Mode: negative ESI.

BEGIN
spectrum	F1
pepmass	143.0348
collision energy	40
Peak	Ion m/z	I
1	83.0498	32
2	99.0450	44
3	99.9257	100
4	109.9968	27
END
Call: The ion is C6H7O4-. The spectrum may be mixed. Retention time: 23.4 min.

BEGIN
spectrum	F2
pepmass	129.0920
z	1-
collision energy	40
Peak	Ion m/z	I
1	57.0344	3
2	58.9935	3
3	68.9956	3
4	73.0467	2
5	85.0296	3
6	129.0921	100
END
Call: Ion C7H13O2-, likely [M-H]- of C7H14O2; structure open. Retention time: 23.4 min.

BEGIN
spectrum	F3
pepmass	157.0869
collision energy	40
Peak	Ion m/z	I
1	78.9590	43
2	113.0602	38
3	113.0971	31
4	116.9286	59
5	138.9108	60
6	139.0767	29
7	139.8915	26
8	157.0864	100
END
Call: Ion C8H13O3-, likely [M-H]- of C8H14O3; structure open. The spectrum may be mixed. Retention time: 23.4 min.

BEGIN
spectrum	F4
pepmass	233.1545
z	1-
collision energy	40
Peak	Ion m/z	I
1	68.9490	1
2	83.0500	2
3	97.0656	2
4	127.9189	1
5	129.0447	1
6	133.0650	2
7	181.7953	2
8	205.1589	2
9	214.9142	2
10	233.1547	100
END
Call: Tentative composition C15H21O2-. Retention time: 23.3 min.

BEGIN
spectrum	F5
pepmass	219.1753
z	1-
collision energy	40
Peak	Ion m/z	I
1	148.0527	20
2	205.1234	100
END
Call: Tentative composition C15H23O-. Much of the strong signal is not assigned to this ion. Retention time: 23.3 min.

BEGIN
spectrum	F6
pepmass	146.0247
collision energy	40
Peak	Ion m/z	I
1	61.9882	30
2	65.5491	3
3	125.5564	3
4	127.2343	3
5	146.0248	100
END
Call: The ion is C8H4NO2-. This scan alone may not settle the call. Retention time: 23.4 min.

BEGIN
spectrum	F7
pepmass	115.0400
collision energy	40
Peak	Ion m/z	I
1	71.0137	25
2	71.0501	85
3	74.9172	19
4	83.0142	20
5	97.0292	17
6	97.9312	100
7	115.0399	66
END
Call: Ion C5H7O3-, likely [M-H]- of C5H8O3; structure open. Confidence 0.95. The spectrum may be mixed. Retention time: 23.4 min.
Peak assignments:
  115.0399 C5H7O3- precursor
  97.0292 C5H5O2- (loss of H2O)
  83.0142 C4H3O2- (loss of CH4O)
  71.0501 C4H7O- (loss of CO2)
  71.0137 C3H3O2- (loss of C2H4O)
Structure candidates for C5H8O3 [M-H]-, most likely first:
  5-oxopentanoate, O=CCCCC(=O)O 0.15
  4-hydroxypent-2-enoic acid, CC(O)C=CC(=O)O 0.07
  3-hydroxypent-3-enoic acid, CC=C(O)CC(=O)O 0.07
  other 0.71

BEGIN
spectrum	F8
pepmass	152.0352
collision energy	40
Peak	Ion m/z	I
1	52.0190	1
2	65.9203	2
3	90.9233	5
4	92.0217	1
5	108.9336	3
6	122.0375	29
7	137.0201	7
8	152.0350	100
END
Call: Ion C7H6NO3-, likely [M-H]- of C7H7NO3; structure open. Retention time: 23.4 min.

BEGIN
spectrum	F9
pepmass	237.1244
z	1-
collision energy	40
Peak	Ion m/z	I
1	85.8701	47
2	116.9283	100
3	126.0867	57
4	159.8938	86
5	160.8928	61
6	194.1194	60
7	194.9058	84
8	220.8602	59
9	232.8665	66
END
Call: Tentative composition C12H17N2O3-. This scan alone may not settle the call. Much of the strong signal is not assigned to this ion. Retention time: 23.4 min.

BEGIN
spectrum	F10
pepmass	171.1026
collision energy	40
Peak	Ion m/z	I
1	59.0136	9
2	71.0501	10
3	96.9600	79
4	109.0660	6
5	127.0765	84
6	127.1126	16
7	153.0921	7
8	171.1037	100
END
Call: Tentative composition C9H15O3-. Confidence 0.90. The spectrum may be mixed. Retention time: 23.4 min.
Peak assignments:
  171.1037 C9H15O3- precursor
  153.0921 C9H13O2- (loss of H2O)
  127.1126 C8H15O- (loss of CO2)
  127.0765 C7H11O2- (loss of C2H4O)
  109.0660 C7H9O- (loss of C2H6O2)
  71.0501 C4H7O-
  59.0136 C2H3O2-

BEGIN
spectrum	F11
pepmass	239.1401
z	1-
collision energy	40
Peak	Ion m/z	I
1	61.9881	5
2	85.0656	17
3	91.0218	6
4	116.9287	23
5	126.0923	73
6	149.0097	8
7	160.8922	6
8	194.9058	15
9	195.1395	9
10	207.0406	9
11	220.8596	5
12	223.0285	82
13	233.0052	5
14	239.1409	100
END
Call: Tentative composition C12H19N2O3-. Retention time: 23.4 min.

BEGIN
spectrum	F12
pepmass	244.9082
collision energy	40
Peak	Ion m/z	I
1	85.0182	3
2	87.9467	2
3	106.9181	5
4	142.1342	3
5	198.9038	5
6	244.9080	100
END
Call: Reads as inorganic or metal-containing ion. Confidence 0.65. Retention time: 23.4 min.

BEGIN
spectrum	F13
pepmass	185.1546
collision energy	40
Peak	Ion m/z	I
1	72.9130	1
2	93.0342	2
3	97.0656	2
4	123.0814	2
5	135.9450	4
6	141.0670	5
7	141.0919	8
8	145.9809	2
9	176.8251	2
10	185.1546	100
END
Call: Ion C11H21O2-, likely [M-H]- of C11H22O2; structure open. Retention time: 23.4 min.

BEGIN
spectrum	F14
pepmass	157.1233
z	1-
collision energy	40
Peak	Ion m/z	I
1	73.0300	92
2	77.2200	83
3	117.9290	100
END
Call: The ion is C9H17O2-. This scan alone may not settle the call. Much of the strong signal is not assigned to this ion. Retention time: 23.4 min.

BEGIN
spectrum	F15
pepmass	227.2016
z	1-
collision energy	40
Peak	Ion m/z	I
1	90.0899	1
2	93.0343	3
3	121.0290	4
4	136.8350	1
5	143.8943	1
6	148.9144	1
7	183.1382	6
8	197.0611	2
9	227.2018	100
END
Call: Ion C14H27O2-, likely [M-H]- of C14H28O2; structure open. Retention time: 23.5 min.

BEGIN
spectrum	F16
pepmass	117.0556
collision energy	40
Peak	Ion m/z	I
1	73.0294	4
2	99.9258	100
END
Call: Tentative composition C5H9O3-. This ion alone may not settle the call. The spectrum may be mixed. Retention time: 23.4 min.

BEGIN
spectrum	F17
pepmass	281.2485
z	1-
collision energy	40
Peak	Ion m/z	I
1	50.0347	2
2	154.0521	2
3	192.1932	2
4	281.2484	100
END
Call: Ion C18H33O2-, likely [M-H]- of C18H34O2; structure open. Retention time: 23.4 min.

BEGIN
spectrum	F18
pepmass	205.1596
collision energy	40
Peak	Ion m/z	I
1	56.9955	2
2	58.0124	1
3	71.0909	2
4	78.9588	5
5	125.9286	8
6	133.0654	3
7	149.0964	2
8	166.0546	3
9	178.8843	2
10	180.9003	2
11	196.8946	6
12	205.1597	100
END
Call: Tentative composition C14H21O-. Possibly formed in the source. Retention time: 23.4 min.

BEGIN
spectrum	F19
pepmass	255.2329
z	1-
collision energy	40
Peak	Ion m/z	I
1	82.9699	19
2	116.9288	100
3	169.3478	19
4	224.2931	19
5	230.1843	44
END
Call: The ion is C16H31O2-. Much of the strong signal is not assigned to this ion. Retention time: 23.4 min.

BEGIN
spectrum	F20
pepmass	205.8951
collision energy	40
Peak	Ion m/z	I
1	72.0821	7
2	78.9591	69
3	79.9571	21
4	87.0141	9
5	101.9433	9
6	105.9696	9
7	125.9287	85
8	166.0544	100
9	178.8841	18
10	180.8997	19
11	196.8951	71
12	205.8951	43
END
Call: Reads as inorganic or metal-containing ion. Confidence 0.80. Retention time: 23.3 min.

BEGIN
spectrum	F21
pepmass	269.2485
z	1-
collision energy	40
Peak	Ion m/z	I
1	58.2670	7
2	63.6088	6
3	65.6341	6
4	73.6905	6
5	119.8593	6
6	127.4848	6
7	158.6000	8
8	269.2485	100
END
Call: Tentative composition C17H33O2-. This scan alone may not settle the call. Retention time: 23.5 min.

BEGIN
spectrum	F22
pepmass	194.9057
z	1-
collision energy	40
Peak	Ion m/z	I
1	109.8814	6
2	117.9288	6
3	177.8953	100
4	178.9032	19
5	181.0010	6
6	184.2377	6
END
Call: Reads as inorganic or metal-containing ion. Confidence 0.80. Retention time: 23.3 min.

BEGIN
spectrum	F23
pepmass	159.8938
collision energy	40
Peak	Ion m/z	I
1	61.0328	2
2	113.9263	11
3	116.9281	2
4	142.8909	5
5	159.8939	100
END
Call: Reads as inorganic or metal-containing ion. Confidence 0.80. Retention time: 23.4 min.

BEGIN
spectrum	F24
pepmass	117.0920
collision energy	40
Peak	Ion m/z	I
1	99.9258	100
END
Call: Tentative composition C6H13O2-. The spectrum may be mixed. Retention time: 23.3 min.

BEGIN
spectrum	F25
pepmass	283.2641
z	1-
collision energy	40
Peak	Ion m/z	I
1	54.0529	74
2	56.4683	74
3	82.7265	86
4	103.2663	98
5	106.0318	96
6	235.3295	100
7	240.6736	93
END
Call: The ion is C18H35O2-. This scan alone may not settle the call. Much of the strong signal is not assigned to this ion. Retention time: 23.3 min.

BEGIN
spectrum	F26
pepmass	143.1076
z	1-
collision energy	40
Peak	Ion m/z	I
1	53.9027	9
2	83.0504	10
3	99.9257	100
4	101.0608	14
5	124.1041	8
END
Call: Ion C8H15O2-, likely [M-H]- of C8H16O2; structure open. Much of the strong signal is not assigned to this ion. Retention time: 23.3 min.

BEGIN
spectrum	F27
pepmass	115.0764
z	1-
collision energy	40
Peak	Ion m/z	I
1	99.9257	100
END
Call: Tentative composition C6H11O2-. Much of the strong signal is not assigned to this ion. Retention time: 23.4 min.

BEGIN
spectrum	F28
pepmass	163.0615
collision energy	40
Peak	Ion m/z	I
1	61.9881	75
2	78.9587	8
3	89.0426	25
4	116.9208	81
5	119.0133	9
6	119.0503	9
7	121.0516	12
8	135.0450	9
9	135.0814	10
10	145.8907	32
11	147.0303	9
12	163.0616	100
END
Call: No confident match or formula. The spectrum may be mixed. Retention time: 23.5 min.

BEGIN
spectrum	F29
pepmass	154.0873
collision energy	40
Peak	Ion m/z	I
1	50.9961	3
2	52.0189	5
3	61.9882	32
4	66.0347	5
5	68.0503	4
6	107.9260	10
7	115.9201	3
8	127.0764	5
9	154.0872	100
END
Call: Tentative composition C8H12NO2-. Retention time: 23.3 min.

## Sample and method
MS platform: Thermo Q Exactive HF-X Orbitrap
Run type: pooled QC
Method: data-dependent MS/MS, negative mode
Sample: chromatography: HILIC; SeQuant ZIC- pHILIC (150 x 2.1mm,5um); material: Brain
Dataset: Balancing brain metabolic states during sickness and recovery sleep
